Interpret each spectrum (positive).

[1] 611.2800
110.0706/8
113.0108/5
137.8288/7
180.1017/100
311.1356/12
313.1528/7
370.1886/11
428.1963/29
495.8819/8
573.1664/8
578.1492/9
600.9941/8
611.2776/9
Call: Likely formula C33H40N4O6 ([M+Na]+, ion C33H40N4NaO6+). This scan alone may not settle the call. Observed at 4.4 min.
Fragment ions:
110.0706 C5H8N3+
180.1017 C10H14NO2+
313.1528 C16H22N2NaO3+
370.1886 C22H25N3NaO+
611.2776 C33H40N4NaO6+ precursor

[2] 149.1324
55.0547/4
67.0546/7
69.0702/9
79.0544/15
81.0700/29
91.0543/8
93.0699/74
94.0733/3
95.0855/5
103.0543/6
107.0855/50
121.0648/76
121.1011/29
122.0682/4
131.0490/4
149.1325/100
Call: Composition C11H17+; not identified further. Observed at 4.4 min.
Fragment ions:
55.0547 C4H7+ loss of C7H10
67.0546 C5H7+ loss of C6H10
69.0702 C5H9+ loss of C6H8
79.0544 C6H7+ loss of C5H10
81.0700 C6H9+ loss of C5H8
91.0543 C7H7+ loss of C4H10
93.0699 C7H9+ loss of C4H8
95.0855 C7H11+ loss of C4H6
107.0855 C8H11+ loss of C3H6
121.1011 C9H13+ loss of C2H4
149.1325 C11H17+ precursor

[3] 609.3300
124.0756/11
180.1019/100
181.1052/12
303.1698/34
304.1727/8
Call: Ion formula probably C33H45N4O7+. Class: Tetrapyrroles and derivatives. Observed at 4.2 min.
Fragment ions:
124.0756 C7H10NO+
180.1019 C10H14NO2+
303.1698 C17H23N2O3+

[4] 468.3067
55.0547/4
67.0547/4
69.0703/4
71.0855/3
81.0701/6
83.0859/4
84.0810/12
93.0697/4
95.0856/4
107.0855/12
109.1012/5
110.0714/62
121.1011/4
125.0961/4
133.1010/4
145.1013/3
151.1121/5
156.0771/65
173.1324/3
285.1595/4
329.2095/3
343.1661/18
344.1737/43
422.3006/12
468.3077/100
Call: Ion formula probably C24H42N3O6+. Another ion of the same compound would help confirm this. Observed at 3.8 min.
Fragment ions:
55.0547 C4H7+
67.0547 C5H7+
69.0703 C5H9+
71.0855 C5H11+
81.0701 C6H9+
83.0859 C6H11+
84.0810 C5H10N+
93.0697 C7H9+
95.0856 C7H11+
107.0855 C8H11+
109.1012 C8H13+
110.0714 C5H8N3+
121.1011 C9H13+
125.0961 C8H13O+
133.1010 C10H13+
145.1013 C11H13+
151.1121 C10H15O+
156.0771 C6H10N3O2+
173.1324 C13H17+
422.3006 C23H40N3O4+ loss of CH2O2
468.3077 C24H42N3O6+ precursor

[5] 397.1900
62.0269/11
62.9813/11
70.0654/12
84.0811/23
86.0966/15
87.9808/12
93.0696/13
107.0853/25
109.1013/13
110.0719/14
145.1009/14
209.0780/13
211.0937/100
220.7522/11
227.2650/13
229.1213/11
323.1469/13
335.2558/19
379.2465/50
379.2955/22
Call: By mass alone: 145.1009 C11H13+, 109.1013 C8H13+, 107.0853 C8H11+, 93.0696 C7H9+, 86.0966 C5H12N+, 84.0811 C5H10N+, 70.0654 C4H8N+. Commonly read as 86.0966 (leucine or isoleucine immonium), 84.0811 (lysine or pipecolate immonium), though other structures fit. Observed at 3.7 min.

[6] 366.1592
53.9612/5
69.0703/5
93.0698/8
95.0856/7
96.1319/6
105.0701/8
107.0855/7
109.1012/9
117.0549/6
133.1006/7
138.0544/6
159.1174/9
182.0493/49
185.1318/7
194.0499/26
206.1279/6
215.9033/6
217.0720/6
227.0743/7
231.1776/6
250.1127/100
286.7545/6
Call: Likely formula C16H23N5O3S ([M+H]+, ion C16H24N5O3S+). Observed at 4.5 min.
Chance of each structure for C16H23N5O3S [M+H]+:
CSc1nc(NCC=C(C)C)c2ncn(C3CC(O)C(CO)O3)c2n1 (in silico), p=0.19
none of these, p=0.81
Fragment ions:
69.0703 C5H9+
93.0698 C7H9+
95.0856 C7H11+
105.0701 C8H9+
107.0855 C8H11+
109.1012 C8H13+
117.0549 C5H9O3+
133.1006 C10H13+
138.0544 C7H8NO2+
159.1174 C12H15+
182.0493 C6H8N5S+
194.0499 C7H8N5S+
206.1279 C11H16N3O+
217.0720 C10H9N4O2+
227.0743 C11H15O3S+
250.1127 C11H16N5S+

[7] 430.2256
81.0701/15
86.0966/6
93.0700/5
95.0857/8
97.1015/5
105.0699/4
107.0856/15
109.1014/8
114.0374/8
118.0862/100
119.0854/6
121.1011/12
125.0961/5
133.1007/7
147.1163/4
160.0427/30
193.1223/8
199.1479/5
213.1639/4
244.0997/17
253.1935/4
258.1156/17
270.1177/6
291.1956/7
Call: Ion formula probably C21H36NO6S+. Observed at 4.2 min.
Fragment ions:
81.0701 C6H9+
86.0966 C5H12N+
93.0700 C7H9+
95.0857 C7H11+
97.1015 C7H13+
105.0699 C8H9+
107.0856 C8H11+
109.1014 C8H13+
114.0374 C5H8NS+
118.0862 C5H12NO2+
119.0854 C9H11+
121.1011 C9H13+
125.0961 C8H13O+
133.1007 C10H13+
147.1163 C11H15+
160.0427 C6H10NO2S+
193.1223 C12H17O2+
199.1479 C15H19+
213.1639 C16H21+
244.0997 C11H18NO3S+
258.1156 C12H20NO3S+
291.1956 C18H27O3+

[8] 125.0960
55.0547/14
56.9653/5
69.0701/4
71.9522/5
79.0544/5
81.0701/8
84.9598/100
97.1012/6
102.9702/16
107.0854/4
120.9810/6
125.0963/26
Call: Likely formula C8H12O ([M+H]+, ion C8H13O+). Some main peaks are unassigned, so the spectrum may be mixed. Observed at 4.1 min.

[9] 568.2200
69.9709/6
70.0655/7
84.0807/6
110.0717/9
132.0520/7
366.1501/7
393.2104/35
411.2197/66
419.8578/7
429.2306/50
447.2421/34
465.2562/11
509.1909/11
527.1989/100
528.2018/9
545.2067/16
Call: By mass alone: 84.0807 C5H10N+, 70.0655 C4H8N+. Observed at 4.3 min.

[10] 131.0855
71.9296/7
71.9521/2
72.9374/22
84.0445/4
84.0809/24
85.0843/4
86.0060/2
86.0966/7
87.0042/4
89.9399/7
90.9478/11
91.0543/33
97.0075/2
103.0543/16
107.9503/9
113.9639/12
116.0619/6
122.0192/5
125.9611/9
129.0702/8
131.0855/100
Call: Mass differences fit C2H4 to 103.0543. By mass alone: 129.0702 C10H9+, 103.0543 C8H7+, 91.0543 C7H7+. Commonly read as 91.0543 (benzyl or tropylium), though other structures fit. Observed at 3.7 min.

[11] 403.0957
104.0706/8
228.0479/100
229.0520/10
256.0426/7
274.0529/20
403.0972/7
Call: Ion formula probably C19H19N2O6S+. Observed at 4.2 min.
Fragment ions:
104.0706 C4H10NO2+
228.0479 C13H10NOS+
256.0426 C14H10NO2S+
274.0529 C14H12NO3S+
403.0972 C19H19N2O6S+ precursor

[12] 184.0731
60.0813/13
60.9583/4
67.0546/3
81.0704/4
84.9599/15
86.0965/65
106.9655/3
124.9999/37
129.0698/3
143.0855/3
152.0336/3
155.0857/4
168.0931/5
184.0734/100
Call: Composition C5H15NO4P+; not identified further. Class: Organic phosphoric acids and derivatives. This scan alone may not settle the call. Observed at 3.8 min.
Fragment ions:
60.0813 C3H10N+
67.0546 C5H7+
86.0965 C5H12N+ loss of H3PO4
124.9999 C2H6O4P+ loss of C3H9N
184.0734 C5H15NO4P+ precursor

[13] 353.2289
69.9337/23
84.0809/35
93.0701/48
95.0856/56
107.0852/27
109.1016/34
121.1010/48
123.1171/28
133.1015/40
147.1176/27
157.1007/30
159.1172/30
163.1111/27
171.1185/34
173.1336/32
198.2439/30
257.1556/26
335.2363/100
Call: By mass alone: 159.1172 C12H15+, 157.1007 C12H13+, 133.1015 C10H13+, 123.1171 C9H15+, 121.1010 C9H13+, 109.1016 C8H13+, 107.0852 C8H11+, 95.0856 C7H11+, 93.0701 C7H9+, 84.0809 C5H10N+. Commonly read as 84.0809 (lysine or pipecolate immonium), though other structures fit. Observed at 3.8 min.

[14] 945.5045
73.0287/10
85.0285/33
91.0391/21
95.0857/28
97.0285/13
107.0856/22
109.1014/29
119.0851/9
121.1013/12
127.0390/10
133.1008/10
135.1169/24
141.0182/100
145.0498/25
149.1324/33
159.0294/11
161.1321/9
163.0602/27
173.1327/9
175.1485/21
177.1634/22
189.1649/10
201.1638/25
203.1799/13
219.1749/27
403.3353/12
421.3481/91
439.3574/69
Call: Likely formula C47H76O19 ([M+H]+, ion C47H77O19+). Observed at 3.8 min.
Chance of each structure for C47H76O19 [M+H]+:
Kudzusaponin SA2, CC1(C)CC2C3=CCC4C5(C)CCC(OC6OC(C(=O)O)C(O)C(O)C6OC6OC(CO)C(O)C(O)C6O)C(C)(CO)C5CCC4(C)C3(C)CCC2(C)C(OC2OCC(O)C(O)C2O)C1O, p=0.15
none of these, p=0.85
Fragment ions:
73.0287 C3H5O2+
85.0285 C4H5O2+
91.0391 C3H7O3+
95.0857 C7H11+
97.0285 C5H5O2+
107.0856 C8H11+
109.1014 C8H13+
119.0851 C9H11+
121.1013 C9H13+
127.0390 C6H7O3+
133.1008 C10H13+
135.1169 C10H15+
141.0182 C6H5O4+
145.0498 C6H9O4+
149.1324 C11H17+
159.0294 C6H7O5+
161.1321 C12H17+
163.0602 C6H11O5+
173.1327 C13H17+
175.1485 C13H19+
177.1634 C13H21+
201.1638 C15H21+
203.1799 C15H23+
219.1749 C15H23O+
403.3353 C30H43+
421.3481 C30H45O+
439.3574 C30H47O2+

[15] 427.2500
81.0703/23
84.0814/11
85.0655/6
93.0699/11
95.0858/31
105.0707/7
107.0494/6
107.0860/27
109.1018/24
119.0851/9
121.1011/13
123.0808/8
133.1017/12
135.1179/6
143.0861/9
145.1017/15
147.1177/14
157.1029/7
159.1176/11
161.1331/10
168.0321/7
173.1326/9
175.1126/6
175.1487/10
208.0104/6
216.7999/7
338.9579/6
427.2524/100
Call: By mass alone: 173.1326 C13H17+, 161.1331 C12H17+, 159.1176 C12H15+, 145.1017 C11H13+, 143.0861 C11H11+, 133.1017 C10H13+, 123.0808 C8H11O+, 121.1011 C9H13+, 119.0851 C9H11+, 109.1018 C8H13+, 107.0860 C8H11+, 107.0494 C7H7O+, 95.0858 C7H11+, 93.0699 C7H9+, 85.0655 C5H9O+, 84.0814 C5H10N+, 81.0703 C6H9+. Commonly read as 84.0814 (lysine or pipecolate immonium), though other structures fit. Observed at 4.4 min.

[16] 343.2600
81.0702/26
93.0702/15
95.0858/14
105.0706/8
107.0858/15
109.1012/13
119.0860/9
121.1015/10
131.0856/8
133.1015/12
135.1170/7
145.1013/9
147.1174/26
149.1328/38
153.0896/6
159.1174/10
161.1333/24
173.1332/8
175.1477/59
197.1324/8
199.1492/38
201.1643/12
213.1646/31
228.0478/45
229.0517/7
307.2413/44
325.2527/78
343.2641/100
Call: Ion formula probably C23H35O2+. Observed at 4.2 min.
Fragment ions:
81.0702 C6H9+
93.0702 C7H9+
95.0858 C7H11+
105.0706 C8H9+
107.0858 C8H11+
109.1012 C8H13+
119.0860 C9H11+
121.1015 C9H13+
131.0856 C10H11+
133.1015 C10H13+
135.1170 C10H15+
145.1013 C11H13+
147.1174 C11H15+
149.1328 C11H17+
159.1174 C12H15+
161.1333 C12H17+
173.1332 C13H17+
175.1477 C13H19+
197.1324 C15H17+
201.1643 C15H21+
213.1646 C16H21+
307.2413 C23H31+ loss of 2 H2O
325.2527 C23H33O+ loss of H2O
343.2641 C23H35O2+ precursor

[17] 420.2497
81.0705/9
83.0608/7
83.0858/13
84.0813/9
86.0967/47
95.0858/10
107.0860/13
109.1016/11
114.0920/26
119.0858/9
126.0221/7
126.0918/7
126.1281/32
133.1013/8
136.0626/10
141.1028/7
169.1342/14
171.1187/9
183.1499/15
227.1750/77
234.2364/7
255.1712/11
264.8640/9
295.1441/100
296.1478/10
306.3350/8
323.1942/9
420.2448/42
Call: By mass alone: 169.1342 C9H17N2O+, 141.1028 C7H13N2O+, 133.1013 C10H13+, 126.1281 C8H16N+, 126.0918 C7H12NO+, 119.0858 C9H11+, 114.0920 C6H12NO+, 109.1016 C8H13+, 107.0860 C8H11+, 95.0858 C7H11+, 86.0967 C5H12N+, 84.0813 C5H10N+, 83.0858 C6H11+, 83.0608 C4H7N2+, 81.0705 C6H9+. Commonly read as 86.0967 (leucine or isoleucine immonium), though other structures fit. Observed at 3.8 min.

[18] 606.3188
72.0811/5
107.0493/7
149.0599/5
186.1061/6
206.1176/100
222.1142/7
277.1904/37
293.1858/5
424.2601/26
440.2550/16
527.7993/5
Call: By mass alone: 107.0493 C7H7O+, 72.0811 C4H10N+. Observed at 3.7 min.

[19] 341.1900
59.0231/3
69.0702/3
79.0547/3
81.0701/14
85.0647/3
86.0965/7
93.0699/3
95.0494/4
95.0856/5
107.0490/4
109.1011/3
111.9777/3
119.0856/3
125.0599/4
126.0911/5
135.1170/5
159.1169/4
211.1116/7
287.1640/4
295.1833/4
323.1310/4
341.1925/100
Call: Formula candidates: C17H29N2O3S+ (score 0.50, explains 82%). If right, neutral C17H28N2O3S, [M+H]+. If C17H29N2O3S+: peaks explained: 295.1833 C16H27N2OS+, 159.1169 C12H15+, 135.1170 C10H15+, 126.0911 C7H12NO+, 125.0599 C7H9O2+, 119.0856 C9H11+, 109.1011 C8H13+, 107.0490 C7H7O+, 95.0856 C7H11+, 95.0494 C6H7O+, 93.0699 C7H9+, 86.0965 C5H12N+, 85.0647 C5H9O+, 81.0701 C6H9+, 79.0547 C6H7+, 69.0702 C5H9+. Observed at 3.7 min.

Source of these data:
Organism or sample type: Mus musculus
Mass spectrometer: Q Exactive
Strain: C57BL/6N
Treatment: MV
Extract: methanol-water (1:1)
Sleep: ad libitum
Material: stool
Method: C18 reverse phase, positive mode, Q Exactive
Time: necropsy
Latitude and longitude as deposited: 42.06 N, 87.67 W
Title: ONR Primary - Stool
